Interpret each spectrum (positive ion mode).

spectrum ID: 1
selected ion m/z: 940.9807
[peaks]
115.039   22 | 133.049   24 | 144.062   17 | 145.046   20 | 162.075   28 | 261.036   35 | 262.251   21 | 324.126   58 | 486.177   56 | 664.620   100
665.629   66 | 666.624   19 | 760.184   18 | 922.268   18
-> Small ions: 115.039 C5H7O3+. No confident formula. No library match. RT 626 s.

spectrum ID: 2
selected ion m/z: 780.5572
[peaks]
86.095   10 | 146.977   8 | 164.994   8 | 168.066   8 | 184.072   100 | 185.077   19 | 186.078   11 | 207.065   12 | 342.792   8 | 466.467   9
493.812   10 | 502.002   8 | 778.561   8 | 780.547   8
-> Ion formula probably C44H79NO8P+. RT 683 s.

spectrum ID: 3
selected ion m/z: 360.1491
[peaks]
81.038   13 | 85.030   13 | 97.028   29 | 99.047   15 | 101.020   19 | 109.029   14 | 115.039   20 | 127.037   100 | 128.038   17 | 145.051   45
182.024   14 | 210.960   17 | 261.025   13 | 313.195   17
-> Ion C12H26NO11+, likely [M+NH4]+ of C12H22O11; structure open. Some main peaks are unassigned, so the spectrum may be mixed. RT 19 s.

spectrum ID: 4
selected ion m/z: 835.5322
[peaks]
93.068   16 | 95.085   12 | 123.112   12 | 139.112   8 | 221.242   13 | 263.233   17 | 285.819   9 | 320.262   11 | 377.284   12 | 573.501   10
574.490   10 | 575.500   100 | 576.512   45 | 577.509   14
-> Ion C43H80O13P+, likely [M+H]+ of C43H79O13P; structure open. RT 711 s.

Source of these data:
Acquired on: maXis Impact
Sample metadata: method: C18 reversed-phase, positive polarity, maXis Impact; run type: blank
Dataset: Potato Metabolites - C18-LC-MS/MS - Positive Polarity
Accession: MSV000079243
